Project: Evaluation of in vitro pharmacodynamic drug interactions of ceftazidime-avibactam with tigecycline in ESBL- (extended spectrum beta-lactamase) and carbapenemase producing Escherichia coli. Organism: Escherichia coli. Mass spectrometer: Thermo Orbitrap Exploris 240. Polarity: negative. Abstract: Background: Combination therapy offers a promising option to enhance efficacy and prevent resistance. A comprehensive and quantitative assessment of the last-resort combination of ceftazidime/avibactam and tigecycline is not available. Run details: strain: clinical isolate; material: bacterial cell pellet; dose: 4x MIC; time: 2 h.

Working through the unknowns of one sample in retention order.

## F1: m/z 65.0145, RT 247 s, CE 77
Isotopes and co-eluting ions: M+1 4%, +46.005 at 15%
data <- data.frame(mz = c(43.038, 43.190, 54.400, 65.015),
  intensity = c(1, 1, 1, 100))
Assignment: The ion is C3HN2-. This ion alone may not settle the call.

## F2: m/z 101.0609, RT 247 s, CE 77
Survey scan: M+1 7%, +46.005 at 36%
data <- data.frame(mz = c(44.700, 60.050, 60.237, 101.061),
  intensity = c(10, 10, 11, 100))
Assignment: The ion is C5H9O2-. This scan alone may not settle the call.

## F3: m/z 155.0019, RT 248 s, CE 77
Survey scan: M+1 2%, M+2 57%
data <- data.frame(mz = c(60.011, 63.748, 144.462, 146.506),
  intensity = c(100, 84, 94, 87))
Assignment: Tentative composition C3H7O5S-. This scan alone may not settle the call. Some main peaks are unassigned, so the spectrum may be mixed.

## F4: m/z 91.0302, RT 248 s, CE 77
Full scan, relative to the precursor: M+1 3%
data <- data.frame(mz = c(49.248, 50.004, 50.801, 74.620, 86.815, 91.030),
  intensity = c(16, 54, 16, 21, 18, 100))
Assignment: The ion is C5H3N2-. This scan alone may not settle the call.

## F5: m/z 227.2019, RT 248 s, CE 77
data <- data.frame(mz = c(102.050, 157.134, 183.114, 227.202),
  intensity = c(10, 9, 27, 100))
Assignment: Tentative composition C14H27O2-. The spectrum may be mixed.

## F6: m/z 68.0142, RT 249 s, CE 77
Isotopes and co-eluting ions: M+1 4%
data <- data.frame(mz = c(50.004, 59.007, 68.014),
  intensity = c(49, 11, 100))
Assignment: Likely formula C3H3NO ([M-H]-, ion C3H2NO-). This scan alone may not settle the call. (p = 0.84).
Peaks:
- 68.014: C3H2NO- precursor
- 50.004: C3N-
Candidates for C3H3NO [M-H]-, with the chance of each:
- 0.24 2-aminocycloprop-2-en-1-one, Nc1cc1=O
- 0.07 Propiolamide, C#CC(N)=O
- 0.04 1-azabicyclo[1.1.0]butan-2-one, O=C1C2CN12
- 0.65 not listed

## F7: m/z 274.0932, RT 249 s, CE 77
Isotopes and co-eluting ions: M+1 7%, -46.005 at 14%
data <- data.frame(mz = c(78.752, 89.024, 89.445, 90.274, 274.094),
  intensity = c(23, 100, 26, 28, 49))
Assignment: The ion is C11H16NO7-. This scan alone may not settle the call. (p = 0.96).
Peaks:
- 274.094: C11H16NO7- precursor
- 89.024: C3H5O3-

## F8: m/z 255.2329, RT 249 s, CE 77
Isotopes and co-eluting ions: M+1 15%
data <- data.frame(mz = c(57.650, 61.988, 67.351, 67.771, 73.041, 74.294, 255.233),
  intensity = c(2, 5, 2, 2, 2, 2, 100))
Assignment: The ion is C16H31O2-. This scan alone may not settle the call.

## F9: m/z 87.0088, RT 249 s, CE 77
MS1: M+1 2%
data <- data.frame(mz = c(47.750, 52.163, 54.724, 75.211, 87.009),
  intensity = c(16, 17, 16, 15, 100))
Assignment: The ion is C3H3O3-. This scan alone may not settle the call.

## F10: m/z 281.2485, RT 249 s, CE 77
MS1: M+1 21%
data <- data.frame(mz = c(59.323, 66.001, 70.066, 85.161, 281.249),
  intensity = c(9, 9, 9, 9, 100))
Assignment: Tentative composition C18H33O2-. This scan alone may not settle the call.

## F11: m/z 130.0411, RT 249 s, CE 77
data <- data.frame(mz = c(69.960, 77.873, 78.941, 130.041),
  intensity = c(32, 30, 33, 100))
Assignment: The ion is C7H4N3-. This scan alone may not settle the call. The spectrum may be mixed.

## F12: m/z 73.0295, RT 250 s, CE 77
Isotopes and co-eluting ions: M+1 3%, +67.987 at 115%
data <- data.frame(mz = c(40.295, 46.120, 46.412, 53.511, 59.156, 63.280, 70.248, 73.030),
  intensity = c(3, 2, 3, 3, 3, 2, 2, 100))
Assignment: Tentative composition C3H5O2-. This scan alone may not settle the call.

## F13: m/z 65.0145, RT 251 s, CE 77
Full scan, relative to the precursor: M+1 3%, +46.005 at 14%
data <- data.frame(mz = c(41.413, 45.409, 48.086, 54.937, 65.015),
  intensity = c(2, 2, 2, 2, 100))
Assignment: Tentative composition C3HN2-. This scan alone may not settle the call.

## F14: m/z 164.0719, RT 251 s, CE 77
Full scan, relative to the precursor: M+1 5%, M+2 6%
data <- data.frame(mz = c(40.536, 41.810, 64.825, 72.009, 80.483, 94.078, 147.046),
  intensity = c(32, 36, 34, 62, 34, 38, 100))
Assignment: Likely formula C9H11NO2 ([M-H]-, ion C9H10NO2-). (p = 0.81).
Peaks:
- 147.046: C9H7O2-
- 72.009: C2H2NO2-
Candidates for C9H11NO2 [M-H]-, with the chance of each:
- 0.36 Phenylalanine, NC(Cc1ccccc1)C(=O)O
- 0.64 not listed

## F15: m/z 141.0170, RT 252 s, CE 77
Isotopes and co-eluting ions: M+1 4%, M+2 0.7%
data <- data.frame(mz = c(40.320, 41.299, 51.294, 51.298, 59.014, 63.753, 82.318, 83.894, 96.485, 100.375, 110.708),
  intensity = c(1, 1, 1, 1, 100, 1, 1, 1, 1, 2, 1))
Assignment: Tentative composition C4H6NaO4-. This ion alone may not settle the call. (p = 0.73).
Peaks:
- 59.014: C2H3O2-

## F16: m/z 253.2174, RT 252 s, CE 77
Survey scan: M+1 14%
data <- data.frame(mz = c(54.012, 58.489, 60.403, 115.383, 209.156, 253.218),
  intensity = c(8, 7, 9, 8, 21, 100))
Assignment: The ion is C16H29O2-. This scan alone may not settle the call.

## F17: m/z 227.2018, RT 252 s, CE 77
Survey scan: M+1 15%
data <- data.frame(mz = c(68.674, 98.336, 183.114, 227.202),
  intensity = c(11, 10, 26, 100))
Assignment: The ion is C14H27O2-. This scan alone may not settle the call.

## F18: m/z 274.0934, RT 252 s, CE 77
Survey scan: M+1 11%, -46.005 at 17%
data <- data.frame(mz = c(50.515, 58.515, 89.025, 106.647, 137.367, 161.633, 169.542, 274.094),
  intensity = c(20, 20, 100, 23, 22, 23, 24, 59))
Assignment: The ion is C11H16NO7-. This scan alone may not settle the call.

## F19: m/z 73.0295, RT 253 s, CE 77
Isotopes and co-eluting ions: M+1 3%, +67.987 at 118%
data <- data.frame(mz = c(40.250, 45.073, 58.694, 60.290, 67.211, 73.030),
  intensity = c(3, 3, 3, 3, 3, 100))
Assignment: Tentative composition C3H5O2-. This scan alone may not settle the call.
